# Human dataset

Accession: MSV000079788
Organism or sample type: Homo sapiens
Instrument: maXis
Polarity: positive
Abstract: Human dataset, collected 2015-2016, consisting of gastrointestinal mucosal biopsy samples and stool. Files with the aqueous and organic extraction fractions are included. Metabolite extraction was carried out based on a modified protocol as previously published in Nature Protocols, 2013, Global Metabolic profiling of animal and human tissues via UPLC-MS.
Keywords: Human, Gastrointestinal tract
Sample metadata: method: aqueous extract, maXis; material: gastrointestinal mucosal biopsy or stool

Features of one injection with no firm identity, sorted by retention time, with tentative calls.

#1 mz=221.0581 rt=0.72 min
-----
	(186.0885,100)
	(108.0683,79)
	(185.0827,71) (C10H9N4+)
	(107.0595,33) (C6H7N2+)
	(221.0561,30) (C10H10ClN4+ precursor)
	(187.0901,28)
	(170.0713,20) (C10H8N3+)
	(159.0798,15)
	(109.0710,11)
	(169.0632,10)
	(134.9544,8)
	(158.0741,8)
	(168.0590,6)
	(133.9334,6)
	(169.0119,6)
	(132.0652,5)
	(143.0640,5)
	(187.1279,5)
-----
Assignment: Ion C10H10ClN4+, likely [M+H]+ of C10H9ClN4; structure open.
Structure candidates for C10H9ClN4 [M+H]+, most likely first: 4-N-(6-chloropyridazin-3-yl)benzene-1,4-diamine, Nc1ccc(Nc2ccc(Cl)nn2)cc1, p=0.22 | not listed, p=0.78

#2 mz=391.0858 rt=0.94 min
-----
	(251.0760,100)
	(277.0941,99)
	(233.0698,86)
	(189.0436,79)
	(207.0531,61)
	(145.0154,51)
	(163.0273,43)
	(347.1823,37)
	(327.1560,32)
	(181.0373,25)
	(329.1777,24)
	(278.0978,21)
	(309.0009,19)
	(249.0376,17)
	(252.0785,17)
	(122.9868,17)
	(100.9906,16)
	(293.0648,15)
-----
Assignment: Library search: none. Candidate ion formulas, none certain: C14H20N2O9P+, score 0.09.

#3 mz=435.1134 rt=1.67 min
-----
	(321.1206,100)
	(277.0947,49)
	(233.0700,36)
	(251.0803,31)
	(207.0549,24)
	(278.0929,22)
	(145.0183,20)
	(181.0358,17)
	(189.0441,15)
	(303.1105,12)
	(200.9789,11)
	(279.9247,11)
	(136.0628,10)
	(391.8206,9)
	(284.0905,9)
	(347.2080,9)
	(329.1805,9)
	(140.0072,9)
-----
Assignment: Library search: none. Candidate ion formulas, none certain: C18H19N4O9+, score 0.14.

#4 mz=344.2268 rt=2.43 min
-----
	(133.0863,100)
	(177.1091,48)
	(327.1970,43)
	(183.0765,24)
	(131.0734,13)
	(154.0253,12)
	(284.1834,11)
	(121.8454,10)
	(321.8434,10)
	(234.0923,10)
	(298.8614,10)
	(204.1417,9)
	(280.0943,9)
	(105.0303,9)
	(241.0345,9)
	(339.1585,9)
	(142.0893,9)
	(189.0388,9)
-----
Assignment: Tentatively heptaethylene glycol, OCCOCCOCCOCCOCCOCCOCCO (C14H30O8, [M+NH4]+).

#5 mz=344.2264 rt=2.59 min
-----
	(133.0854,100) (C6H13O3+)
	(177.1103,55) (C8H17O4+)
	(327.1985,29) (C14H31O8+)
	(183.0770,24)
	(239.1468,11) (C10H23O6+)
	(134.0880,10)
	(283.1732,8) (C12H27O7+)
	(161.0627,8)
	(136.0605,6)
	(270.3142,6)
	(160.0581,6)
	(110.0722,6)
	(158.8408,5)
	(183.8953,5)
	(106.0739,5)
	(175.1102,5) (C12H15O+)
	(89.0579,5)
	(319.8708,5)
-----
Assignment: Tentatively heptaethylene glycol, OCCOCCOCCOCCOCCOCCOCCO (C14H30O8, [M+NH4]+).
Structure candidates for C14H30O8 [M+NH4]+, most likely first: heptaethylene glycol, OCCOCCOCCOCCOCCOCCOCCO, p=0.56 | not listed, p=0.44

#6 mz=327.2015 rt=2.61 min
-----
	(133.0851,100) (C6H13O3+)
	(177.1112,28) (C8H17O4+)
	(89.0591,20) (C4H9O2+)
	(151.0964,11) (C6H15O4+)
	(134.0910,9)
	(140.0707,9)
	(152.0949,9)
	(205.0506,8)
	(283.1766,8) (C12H27O7+)
	(226.8711,8)
	(195.1184,7)
	(136.0748,7)
	(171.8586,7)
	(221.1361,7) (C10H21O5+)
	(327.2009,7) (C14H31O8+ precursor)
	(102.0551,7)
	(175.0130,7)
	(137.0826,7)
-----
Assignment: Tentatively heptaethylene glycol, OCCOCCOCCOCCOCCOCCOCCO (C14H30O8, [M+H]+).
Structure candidates for C14H30O8 [M+H]+, most likely first: heptaethylene glycol, OCCOCCOCCOCCOCCOCCOCCO, p=0.56 | not listed, p=0.44

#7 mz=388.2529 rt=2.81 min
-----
	(133.0856,100) (C6H13O3+ (*CCOCCOCCO))
	(177.1102,58) (C8H17O4+ (*CCOCCOCCOCCO))
	(371.2242,26) (C16H35O9+)
	(134.0871,13)
	(239.1494,12) (C10H23O6+ (*OCCOCCOCCOCCOCCO))
	(205.0880,11)
	(115.9594,9)
	(283.1716,9)
	(135.1046,7)
	(89.0588,7) (C4H9O2+ (*CCOCCO))
	(131.0704,7) (C6H11O3+)
	(245.9349,6)
	(372.2209,6) (C15H34NO9+)
	(108.9904,6)
	(327.1975,6)
	(102.0751,5)
	(289.9532,5)
	(92.8832,5)
-----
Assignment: Likely Octaethylene glycol, OCCOCCOCCOCCOCCOCCOCCOCCO (C16H34O9, [M+NH4]+).
Structure candidates for C16H34O9 [M+NH4]+, most likely first: Octaethylene glycol, OCCOCCOCCOCCOCCOCCOCCOCCO, p=0.85 | not listed, p=0.15

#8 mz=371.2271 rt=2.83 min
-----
	(133.0854,100) (C6H13O3+)
	(177.1096,33)
	(89.0613,10)
	(134.0913,10)
	(195.1222,8) (C8H19O5+)
	(117.0940,7)
	(167.0619,7)
	(151.0987,6)
	(247.1490,6)
	(255.0008,6)
	(102.0550,6)
	(221.1393,6) (C10H21O5+)
	(115.0829,6)
	(243.1374,6)
	(243.9439,5)
	(298.1953,5)
	(333.9655,5)
	(100.9704,5)
-----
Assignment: Best ion formula, uncertain: C16H35O9+.

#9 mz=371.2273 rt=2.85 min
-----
	(133.0860,100) (C6H13O3+)
	(177.1110,42) (C8H17O4+)
	(89.0626,22)
	(134.0882,21)
	(371.2273,19) (C16H35O9+ precursor)
	(313.9382,12)
	(308.9973,10)
	(141.0675,10)
	(260.1113,10)
	(175.1128,9)
	(130.9823,9)
	(202.0313,9)
	(238.1515,9)
	(271.9374,9)
	(291.9415,9)
	(300.2721,9)
	(289.9059,9)
	(189.0005,8)
-----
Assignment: Best ion formula, uncertain: C16H35O9+. A better scan would help confirm this.

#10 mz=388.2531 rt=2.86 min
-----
	(133.0852,100) (C6H13O3+ (*CCOCCOCCO))
	(177.1113,47) (C8H17O4+ (*CCOCCOCCOCCO))
	(371.2257,17) (C16H35O9+)
	(221.1376,16)
	(205.0916,13)
	(134.0884,12)
	(175.0932,10)
	(327.1982,7) (C14H31O8+ (*OCCOCCOCCOCCOCCOCCOCCO))
	(195.1219,4) (C8H19O5+ (*OCCOCCOCCOCCO))
-----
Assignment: Likely Octaethylene glycol, OCCOCCOCCOCCOCCOCCOCCOCCO (C16H34O9, [M+NH4]+). Class: Organooxygen compounds.
Structure candidates for C16H34O9 [M+NH4]+, most likely first: Octaethylene glycol, OCCOCCOCCOCCOCCOCCOCCOCCO, p=0.87 | not listed, p=0.13

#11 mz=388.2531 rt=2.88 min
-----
	(133.0854,100) (C6H13O3+ (*CCOCCOCCO))
	(177.1112,68) (C8H17O4+ (*CCOCCOCCOCCO))
	(371.2248,24) (C16H35O9+)
	(283.1715,16)
	(205.0917,14)
	(134.0887,10)
	(239.1484,9) (C10H23O6+ (*OCCOCCOCCOCCOCCO))
	(372.2287,7)
	(327.1994,6) (C14H31O8+ (*OCCOCCOCCOCCOCCOCCOCCO))
	(221.1370,6)
	(131.0689,6) (C6H11O3+)
	(161.0631,5)
	(156.0773,5)
	(170.0419,5)
	(89.0569,5)
	(195.1275,5)
	(178.1151,4)
-----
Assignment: Likely Octaethylene glycol, OCCOCCOCCOCCOCCOCCOCCOCCO (C16H34O9, [M+NH4]+). Class: Organooxygen compounds.
Structure candidates for C16H34O9 [M+NH4]+, most likely first: Octaethylene glycol, OCCOCCOCCOCCOCCOCCOCCOCCO, p=0.87 | not listed, p=0.13

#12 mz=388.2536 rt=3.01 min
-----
	(133.0858,100) (C6H13O3+ (*CCOCCOCCO))
	(177.1115,38) (C8H17O4+ (*CCOCCOCCOCCO))
	(371.2250,16) (C16H35O9+)
	(205.0899,15)
	(283.1727,6) (C12H27O7+ (*OCCOCCOCCOCCOCCOCCO))
	(239.1477,6) (C10H23O6+ (*OCCOCCOCCOCCOCCO))
	(221.1375,5)
	(372.2308,5)
	(134.0893,5)
	(327.2007,4) (C14H31O8+ (*OCCOCCOCCOCCOCCOCCOCCO))
	(195.1240,4)
-----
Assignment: Likely Octaethylene glycol, OCCOCCOCCOCCOCCOCCOCCOCCO (C16H34O9, [M+NH4]+). Class: Organooxygen compounds.
Structure candidates for C16H34O9 [M+NH4]+, most likely first: Octaethylene glycol, OCCOCCOCCOCCOCCOCCOCCOCCO, p=0.89 | not listed, p=0.11

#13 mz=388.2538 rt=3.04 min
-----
	(133.0854,100) (C6H13O3+ (*CCOCCOCCO))
	(177.1116,51) (C8H17O4+ (*CCOCCOCCOCCO))
	(371.2263,26) (C16H35O9+)
	(205.0911,9)
	(327.1997,9) (C14H31O8+ (*OCCOCCOCCOCCOCCOCCOCCO))
	(221.1368,7)
	(283.1740,7) (C12H27O7+ (*OCCOCCOCCOCCOCCOCCO))
	(161.0650,6)
	(183.0763,5)
	(239.1472,4) (C10H23O6+ (*OCCOCCOCCOCCOCCO))
	(89.0600,4) (C4H9O2+ (*CCOCCO))
	(131.0701,4) (C6H11O3+)
	(178.1132,4)
	(175.0975,4) (C8H15O4+)
	(134.0886,4)
	(372.2293,4)
-----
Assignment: Likely Octaethylene glycol, OCCOCCOCCOCCOCCOCCOCCOCCO (C16H34O9, [M+NH4]+).
Structure candidates for C16H34O9 [M+NH4]+, most likely first: Octaethylene glycol, OCCOCCOCCOCCOCCOCCOCCOCCO, p=0.88 | not listed, p=0.12

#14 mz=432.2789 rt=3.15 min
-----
	(133.0857,100) (C6H13O3+ (*CCOCCOCCO))
	(177.1122,39) (C8H17O4+ (*CCOCCOCCOCCO))
	(415.2516,22) (C18H39O10+)
	(221.1386,11) (C10H21O5+ (*CCOCCOCCOCCOCCO))
	(371.2240,10) (C16H35O9+ (*OCCOCCOCCOCCOCCOCCOCCOCCO))
	(134.0873,7)
	(178.1152,6)
	(327.1942,5)
	(265.1613,4)
-----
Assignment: Likely Nonaethylene glycol, OCCOCCOCCOCCOCCOCCOCCOCCOCCO (C18H38O10, [M+NH4]+).
Structure candidates for C18H38O10 [M+NH4]+, most likely first: Nonaethylene glycol, OCCOCCOCCOCCOCCOCCOCCOCCOCCO, p=0.76 | not listed, p=0.24

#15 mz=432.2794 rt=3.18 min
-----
	(133.0857,100) (C6H13O3+ (*CCOCCOCCO))
	(177.1119,62) (C8H17O4+ (*CCOCCOCCOCCO))
	(415.2509,15) (C18H39O10+)
	(221.1374,14) (C10H21O5+ (*CCOCCOCCOCCOCCO))
	(134.0898,8)
	(327.2018,6) (C14H31O8+ (*OCCOCCOCCOCCOCCOCCOCCO))
	(371.2252,6) (C16H35O9+ (*OCCOCCOCCOCCOCCOCCOCCOCCO))
	(131.0691,6) (C6H11O3+)
	(175.0961,6) (C8H15O4+)
	(89.0600,5) (C4H9O2+ (*CCOCCO))
	(227.1027,4)
	(178.1151,4)
	(239.1475,4) (C10H23O6+ (*OCCOCCOCCOCCOCCO))
-----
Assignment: Likely Nonaethylene glycol, OCCOCCOCCOCCOCCOCCOCCOCCOCCO (C18H38O10, [M+NH4]+). Class: Organooxygen compounds.
Structure candidates for C18H38O10 [M+NH4]+, most likely first: Nonaethylene glycol, OCCOCCOCCOCCOCCOCCOCCOCCOCCO, p=0.76 | not listed, p=0.24

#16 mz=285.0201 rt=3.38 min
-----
	(108.0442,100) (C6H6NO+)
	(156.0109,84) (C6H6NO2S+ (*S(=O)(=O)c1ccc(N)cc1))
	(92.0498,19) (C6H6N+ (*c1ccc(N)cc1))
	(130.0176,11)
	(109.0472,8)
	(157.0119,8)
	(132.0123,6) (C4H6NO2S+)
	(184.0747,5)
	(158.0076,4)
-----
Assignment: Likely Sulfachloropyridazine, Nc1ccc(S(=O)(=O)Nc2ccc(Cl)nn2)cc1 (C10H9ClN4O2S, [M+H]+).
Structure candidates for C10H9ClN4O2S [M+H]+, most likely first: Sulfachloropyridazine, Nc1ccc(S(=O)(=O)Nc2ccc(Cl)nn2)cc1, p=0.78 | Sulfaclozine, Nc1ccc(S(=O)(=O)Nc2cncc(Cl)n2)cc1, p=0.04 | not listed, p=0.18

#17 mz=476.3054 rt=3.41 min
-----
	(133.0857,100) (C6H13O3+ (*CCOCCOCCO))
	(177.1114,57) (C8H17O4+ (*CCOCCOCCOCCO))
	(459.2763,17) (C20H43O11+)
	(221.1375,10) (C10H21O5+ (*CCOCCOCCOCCOCCO))
	(134.0898,9)
	(175.0937,5)
	(178.1149,5)
	(460.2789,4)
	(283.1750,4) (C12H27O7+ (*OCCOCCOCCOCCOCCOCCO))
-----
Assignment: Likely decaethylene glycol, OCCOCCOCCOCCOCCOCCOCCOCCOCCOCCO (C20H42O11, [M+NH4]+). Class: Organooxygen compounds.
Structure candidates for C20H42O11 [M+NH4]+, most likely first: decaethylene glycol, OCCOCCOCCOCCOCCOCCOCCOCCOCCOCCO, p=0.75 | not listed, p=0.25

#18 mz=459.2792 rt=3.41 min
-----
	(133.0848,100) (C6H13O3+ (*CCOCCOCCO))
	(177.1119,53) (C8H17O4+ (*CCOCCOCCOCCO))
	(175.0951,12) (C8H15O4+)
	(134.0891,10)
	(129.1007,8)
	(155.0770,6)
	(221.1373,6) (C10H21O5+ (*CCOCCOCCOCCOCCO))
	(112.0750,6)
	(127.0887,5)
	(376.9918,5)
	(327.2039,5)
	(197.1257,5)
	(147.1117,4)
	(171.1167,4) (C13H15+)
-----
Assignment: Likely decaethylene glycol, OCCOCCOCCOCCOCCOCCOCCOCCOCCOCCO (C20H42O11, [M+H]+). A better scan would help confirm this.
Structure candidates for C20H42O11 [M+H]+, most likely first: decaethylene glycol, OCCOCCOCCOCCOCCOCCOCCOCCOCCOCCO, p=0.76 | not listed, p=0.24

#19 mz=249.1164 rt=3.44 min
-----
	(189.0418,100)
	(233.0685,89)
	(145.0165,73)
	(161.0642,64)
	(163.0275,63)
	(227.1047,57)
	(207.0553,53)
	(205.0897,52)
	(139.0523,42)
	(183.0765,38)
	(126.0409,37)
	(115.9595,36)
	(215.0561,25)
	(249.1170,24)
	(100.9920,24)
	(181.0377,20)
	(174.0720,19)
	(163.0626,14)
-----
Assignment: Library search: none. No formula scored well.

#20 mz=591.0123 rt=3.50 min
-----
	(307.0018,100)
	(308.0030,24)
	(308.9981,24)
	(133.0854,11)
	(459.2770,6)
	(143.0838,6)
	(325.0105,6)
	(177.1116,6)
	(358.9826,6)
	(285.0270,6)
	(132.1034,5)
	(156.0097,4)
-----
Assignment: Ion formula C20H18Cl2N8NaO4S2+; adduct and structure open. A better scan would help confirm this.

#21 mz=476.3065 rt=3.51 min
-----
	(133.0858,100) (C6H13O3+ (*CCOCCOCCO))
	(177.1122,59) (C8H17O4+ (*CCOCCOCCOCCO))
	(459.2791,16) (C20H43O11+)
	(221.1374,9) (C10H21O5+ (*CCOCCOCCOCCOCCO))
	(178.1146,8)
	(134.0881,7)
	(131.0702,5) (C6H11O3+)
	(265.1614,5)
	(415.2506,5) (C18H39O10+ (*OCCOCCOCCOCCOCCOCCOCCOCCOCCO))
-----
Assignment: Likely decaethylene glycol, OCCOCCOCCOCCOCCOCCOCCOCCOCCOCCO (C20H42O11, [M+NH4]+).
Structure candidates for C20H42O11 [M+NH4]+, most likely first: decaethylene glycol, OCCOCCOCCOCCOCCOCCOCCOCCOCCOCCO, p=0.75 | not listed, p=0.25

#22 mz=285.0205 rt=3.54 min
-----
	(108.0447,100) (C6H6NO+)
	(156.0110,82) (C6H6NO2S+ (*S(=O)(=O)c1ccc(N)cc1))
	(92.0496,17) (C6H6N+ (*c1ccc(N)cc1))
	(130.0163,13) (C4H5ClN3+ (*Nc1ccc(Cl)nn1))
	(109.0473,8)
	(157.0140,6)
-----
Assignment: Likely Sulfachloropyridazine, Nc1ccc(S(=O)(=O)Nc2ccc(Cl)nn2)cc1 (C10H9ClN4O2S, [M+H]+). Class: Benzene and substituted derivatives.
Structure candidates for C10H9ClN4O2S [M+H]+, most likely first: Sulfachloropyridazine, Nc1ccc(S(=O)(=O)Nc2ccc(Cl)nn2)cc1, p=0.78 | Sulfaclozine, Nc1ccc(S(=O)(=O)Nc2cncc(Cl)n2)cc1, p=0.04 | not listed, p=0.18

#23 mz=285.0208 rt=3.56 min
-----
	(108.0447,100) (C6H6NO+)
	(156.0113,72) (C6H6NO2S+ (*S(=O)(=O)c1ccc(N)cc1))
	(92.0498,14) (C6H6N+ (*c1ccc(N)cc1))
	(130.0160,12) (C4H5ClN3+ (*Nc1ccc(Cl)nn1))
	(157.0138,6)
	(109.0473,6)
	(132.0132,4)
-----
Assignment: Likely Sulfachloropyridazine, Nc1ccc(S(=O)(=O)Nc2ccc(Cl)nn2)cc1 (C10H9ClN4O2S, [M+H]+).
Structure candidates for C10H9ClN4O2S [M+H]+, most likely first: Sulfachloropyridazine, Nc1ccc(S(=O)(=O)Nc2ccc(Cl)nn2)cc1, p=0.78 | Sulfaclozine, Nc1ccc(S(=O)(=O)Nc2cncc(Cl)n2)cc1, p=0.04 | not listed, p=0.18

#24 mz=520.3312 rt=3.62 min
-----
	(133.0856,100) (C6H13O3+ (*CCOCCOCCO))
	(177.1111,69) (C8H17O4+ (*CCOCCOCCOCCO))
	(221.1380,22) (C10H21O5+ (*CCOCCOCCOCCOCCO))
	(503.3040,21) (C22H47O12+)
	(134.0883,12)
	(175.0971,9) (C8H15O4+)
	(504.3082,9)
	(265.1613,7)
	(520.3302,6) (C22H50NO12+ precursor)
	(129.1035,5)
	(178.1128,5)
-----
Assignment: Likely undecaethylene glycol, OCCOCCOCCOCCOCCOCCOCCOCCOCCOCCOCCO (C22H46O12, [M+NH4]+). A better scan would help confirm this.
Structure candidates for C22H46O12 [M+NH4]+, most likely first: undecaethylene glycol, OCCOCCOCCOCCOCCOCCOCCOCCOCCOCCOCCO, p=0.73 | not listed, p=0.27

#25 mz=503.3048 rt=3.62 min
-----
	(133.0853,100) (C6H13O3+ (*CCOCCOCCO))
	(177.1112,51) (C8H17O4+ (*CCOCCOCCOCCO))
	(134.0922,15)
	(175.0942,13)
	(178.1125,9)
	(131.0692,8) (C6H11O3+)
	(89.0615,7)
	(459.2756,7) (C20H43O11+)
	(467.1806,6)
	(117.0940,6)
	(260.1130,5)
	(244.1294,5)
	(230.1613,5)
	(340.9765,5)
	(390.1932,5)
	(396.2282,5)
	(201.1169,5)
	(159.1165,5) (C12H15+)
-----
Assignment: Likely undecaethylene glycol, OCCOCCOCCOCCOCCOCCOCCOCCOCCOCCOCCO (C22H46O12, [M+H]+).
Structure candidates for C22H46O12 [M+H]+, most likely first: undecaethylene glycol, OCCOCCOCCOCCOCCOCCOCCOCCOCCOCCOCCO, p=0.84 | not listed, p=0.16
